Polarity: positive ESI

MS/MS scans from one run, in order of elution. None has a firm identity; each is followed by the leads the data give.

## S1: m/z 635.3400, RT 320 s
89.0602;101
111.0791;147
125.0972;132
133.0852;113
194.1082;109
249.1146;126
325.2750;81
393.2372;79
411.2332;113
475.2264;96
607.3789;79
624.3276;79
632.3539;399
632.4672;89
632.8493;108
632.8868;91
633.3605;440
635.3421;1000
Small ions: 89.0602 C4H9O2+. Commonly read as 89.0602 (polyethylene glycol unit), though other structures fit. No confident formula. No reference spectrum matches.

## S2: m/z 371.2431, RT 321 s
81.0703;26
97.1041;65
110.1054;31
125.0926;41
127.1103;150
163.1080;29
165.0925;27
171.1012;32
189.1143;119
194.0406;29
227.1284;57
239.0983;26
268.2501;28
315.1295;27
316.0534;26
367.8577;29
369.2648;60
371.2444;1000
Small ions: 171.1012 C9H15O3+, 81.0703 C6H9+. No confident formula. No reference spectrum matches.

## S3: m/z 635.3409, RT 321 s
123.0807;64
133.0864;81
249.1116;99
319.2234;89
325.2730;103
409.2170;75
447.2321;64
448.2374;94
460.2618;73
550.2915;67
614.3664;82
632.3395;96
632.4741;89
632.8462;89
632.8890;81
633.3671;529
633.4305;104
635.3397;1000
Small ions: 133.0864 C6H13O3+, 123.0807 C8H11O+. Commonly read as 133.0864 (polyethylene glycol unit), though other structures fit. No confident formula. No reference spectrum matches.

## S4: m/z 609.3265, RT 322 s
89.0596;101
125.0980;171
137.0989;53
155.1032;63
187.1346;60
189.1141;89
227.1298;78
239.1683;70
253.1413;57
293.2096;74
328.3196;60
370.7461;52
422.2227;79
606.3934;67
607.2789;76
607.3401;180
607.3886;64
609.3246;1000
Ion formula probably C30H50NaO11+. Another ion of the same compound would help confirm this.

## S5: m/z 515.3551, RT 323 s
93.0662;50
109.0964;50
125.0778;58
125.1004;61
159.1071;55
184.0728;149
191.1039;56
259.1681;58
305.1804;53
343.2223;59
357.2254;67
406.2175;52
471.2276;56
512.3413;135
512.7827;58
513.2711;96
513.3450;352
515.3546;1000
No confident formula. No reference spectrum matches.

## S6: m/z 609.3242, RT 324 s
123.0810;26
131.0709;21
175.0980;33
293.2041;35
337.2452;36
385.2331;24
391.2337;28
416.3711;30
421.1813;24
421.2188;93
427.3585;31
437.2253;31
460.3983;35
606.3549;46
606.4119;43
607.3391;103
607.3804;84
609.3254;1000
Ion formula probably C30H50NaO11+. Another ion of the same compound would help confirm this.

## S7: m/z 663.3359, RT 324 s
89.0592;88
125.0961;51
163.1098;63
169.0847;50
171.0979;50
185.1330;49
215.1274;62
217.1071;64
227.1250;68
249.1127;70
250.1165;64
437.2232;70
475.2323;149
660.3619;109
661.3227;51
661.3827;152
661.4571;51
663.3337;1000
Ion formula probably C33H52NaO12+. This scan alone may not settle the call.

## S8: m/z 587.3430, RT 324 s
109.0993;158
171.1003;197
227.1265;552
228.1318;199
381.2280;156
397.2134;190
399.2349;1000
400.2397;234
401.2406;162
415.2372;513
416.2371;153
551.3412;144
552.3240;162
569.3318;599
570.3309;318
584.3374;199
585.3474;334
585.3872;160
The ion is C30H51O11+. This scan alone may not settle the call.

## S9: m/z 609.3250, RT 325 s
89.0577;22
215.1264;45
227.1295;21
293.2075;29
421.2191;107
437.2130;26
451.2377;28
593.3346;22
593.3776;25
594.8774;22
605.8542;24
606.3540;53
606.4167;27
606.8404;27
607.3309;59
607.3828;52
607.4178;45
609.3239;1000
Ion formula probably C30H50NaO11+. Another ion of the same compound would help confirm this.

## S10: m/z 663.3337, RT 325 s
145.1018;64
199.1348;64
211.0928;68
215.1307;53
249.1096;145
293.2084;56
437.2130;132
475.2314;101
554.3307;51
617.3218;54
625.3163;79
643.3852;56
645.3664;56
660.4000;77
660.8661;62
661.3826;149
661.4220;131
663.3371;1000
Ion formula probably C33H52NaO12+. This scan alone may not settle the call.

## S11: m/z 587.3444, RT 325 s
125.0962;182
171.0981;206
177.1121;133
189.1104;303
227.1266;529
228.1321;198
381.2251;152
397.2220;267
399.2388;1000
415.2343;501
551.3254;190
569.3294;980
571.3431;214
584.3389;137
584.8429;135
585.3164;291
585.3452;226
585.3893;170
Ion formula probably C30H51O11+. This scan alone may not settle the call. Confidence 0.82.
Fragment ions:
- 125.0962 C8H13O+
- 177.1121 C8H17O4+
- 227.1266 C12H19O4+
- 381.2251 C21H33O6+
- 397.2220 C21H33O7+
- 399.2388 C21H35O7+
- 569.3294 C30H49O10+ loss of H2O

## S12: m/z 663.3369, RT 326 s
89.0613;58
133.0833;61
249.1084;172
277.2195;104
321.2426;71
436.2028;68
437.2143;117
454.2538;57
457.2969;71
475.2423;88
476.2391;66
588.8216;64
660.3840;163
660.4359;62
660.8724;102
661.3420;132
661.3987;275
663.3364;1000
Ion formula probably C33H52NaO12+. This scan alone may not settle the call.

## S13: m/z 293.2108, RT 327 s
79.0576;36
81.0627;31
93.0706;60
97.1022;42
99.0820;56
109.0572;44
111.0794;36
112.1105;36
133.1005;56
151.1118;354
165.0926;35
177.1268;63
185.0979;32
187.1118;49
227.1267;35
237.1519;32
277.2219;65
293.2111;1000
Ion C18H29O3+, likely [M+H]+ of C18H28O3; structure open. Confidence 0.70.
Fragment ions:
- 93.0706 C7H9+
- 111.0794 C7H11O+
- 133.1005 C10H13+
- 151.1118 C10H15O+
- 177.1268 C12H17O+
- 293.2111 C18H29O3+ precursor
Possible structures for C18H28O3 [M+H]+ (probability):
- 0.16 Mueggelone, CCC=CCC1OC1C=CC1CCCCCCCC(=O)O1
- 0.09 (3-hydroxy-1-adamantyl) (E)-2-propan-2-ylpent-3-enoate, CC=CC(C(=O)OC12CC3CC(CC(O)(C3)C1)C2)C(C)C
- 0.75 something else

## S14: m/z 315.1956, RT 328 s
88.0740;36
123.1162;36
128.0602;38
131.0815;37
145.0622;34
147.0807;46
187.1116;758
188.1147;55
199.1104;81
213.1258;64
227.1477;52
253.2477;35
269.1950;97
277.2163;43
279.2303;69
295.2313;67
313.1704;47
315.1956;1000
Likely CC(C)c1ccc2c(c1)C(=O)CC1C(C)(C(=O)O)CCCC21C or a close isomer (C20H26O3, [M+H]+). Confidence 0.73.
Fragment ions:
- 123.1162 C9H15+
- 147.0807 C10H11O+
- 187.1116 C13H15O+
- 199.1104 C14H15O+
- 315.1956 C20H27O3+ precursor
Possible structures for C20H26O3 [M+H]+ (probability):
- 0.43 CC(C)c1ccc2c(c1)C(=O)CC1C(C)(C(=O)O)CCCC21C
- 0.57 something else

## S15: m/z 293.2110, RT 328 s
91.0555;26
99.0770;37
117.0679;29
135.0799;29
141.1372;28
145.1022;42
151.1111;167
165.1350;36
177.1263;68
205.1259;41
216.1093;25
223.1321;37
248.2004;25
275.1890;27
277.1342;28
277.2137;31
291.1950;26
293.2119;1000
Ion formula probably C18H29O3+.

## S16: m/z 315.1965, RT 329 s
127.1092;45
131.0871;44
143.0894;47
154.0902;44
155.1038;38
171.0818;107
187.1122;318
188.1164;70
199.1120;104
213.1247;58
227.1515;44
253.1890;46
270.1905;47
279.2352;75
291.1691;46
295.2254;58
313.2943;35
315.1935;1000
Ion formula probably C20H27O3+.

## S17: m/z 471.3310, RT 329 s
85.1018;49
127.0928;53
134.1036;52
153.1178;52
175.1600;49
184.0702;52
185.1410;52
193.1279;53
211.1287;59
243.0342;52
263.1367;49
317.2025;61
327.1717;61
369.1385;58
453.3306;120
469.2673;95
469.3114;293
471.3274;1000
Small ions: 85.1018 C6H13+. No confident formula. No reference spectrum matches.

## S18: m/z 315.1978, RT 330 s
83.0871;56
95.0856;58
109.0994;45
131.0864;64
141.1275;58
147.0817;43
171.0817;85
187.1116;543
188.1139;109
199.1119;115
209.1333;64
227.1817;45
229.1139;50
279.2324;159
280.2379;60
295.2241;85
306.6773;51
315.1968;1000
Small ions: 141.1275 C9H17O+, 95.0856 C7H11+. No confident formula. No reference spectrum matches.

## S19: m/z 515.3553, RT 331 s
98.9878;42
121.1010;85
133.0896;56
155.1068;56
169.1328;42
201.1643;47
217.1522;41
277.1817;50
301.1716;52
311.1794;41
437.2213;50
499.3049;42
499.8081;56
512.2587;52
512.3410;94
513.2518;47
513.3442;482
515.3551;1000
Ion formula probably C28H51O8+. This scan alone may not settle the call.

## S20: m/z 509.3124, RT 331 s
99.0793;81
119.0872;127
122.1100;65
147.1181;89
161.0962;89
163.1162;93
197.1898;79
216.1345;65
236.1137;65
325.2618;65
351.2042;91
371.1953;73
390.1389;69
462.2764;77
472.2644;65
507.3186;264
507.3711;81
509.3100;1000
No confident formula. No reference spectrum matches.

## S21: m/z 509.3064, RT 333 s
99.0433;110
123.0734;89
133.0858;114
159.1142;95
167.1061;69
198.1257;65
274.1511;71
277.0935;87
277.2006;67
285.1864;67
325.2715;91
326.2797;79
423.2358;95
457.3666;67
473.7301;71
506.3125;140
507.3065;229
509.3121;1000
Small ions: 133.0858 C6H13O3+. Commonly read as 133.0858 (polyethylene glycol unit), though other structures fit. No confident formula. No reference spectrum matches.

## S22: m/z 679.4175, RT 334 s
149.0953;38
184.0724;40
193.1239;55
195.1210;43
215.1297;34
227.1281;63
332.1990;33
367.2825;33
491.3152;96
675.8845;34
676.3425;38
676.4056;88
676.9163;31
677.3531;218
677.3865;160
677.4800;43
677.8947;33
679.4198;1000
Ion formula probably C39H60NaO8+. This scan alone may not settle the call.

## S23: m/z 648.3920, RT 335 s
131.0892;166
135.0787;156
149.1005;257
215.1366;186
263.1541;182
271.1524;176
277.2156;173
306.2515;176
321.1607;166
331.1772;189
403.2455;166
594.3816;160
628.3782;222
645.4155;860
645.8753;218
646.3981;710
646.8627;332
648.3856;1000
No confident formula. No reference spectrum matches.

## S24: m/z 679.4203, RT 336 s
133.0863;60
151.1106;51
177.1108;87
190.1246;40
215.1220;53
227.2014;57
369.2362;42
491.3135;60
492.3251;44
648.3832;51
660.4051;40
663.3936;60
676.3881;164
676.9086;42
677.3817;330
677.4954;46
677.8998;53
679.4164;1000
Ion formula probably C39H60NaO8+. This scan alone may not settle the call.

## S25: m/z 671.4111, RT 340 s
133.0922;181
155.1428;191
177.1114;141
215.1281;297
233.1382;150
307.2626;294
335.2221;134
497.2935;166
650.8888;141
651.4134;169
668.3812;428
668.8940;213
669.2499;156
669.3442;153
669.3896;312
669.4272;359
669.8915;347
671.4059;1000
Small ions: 155.1428 C10H19O+. No confident formula. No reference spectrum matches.
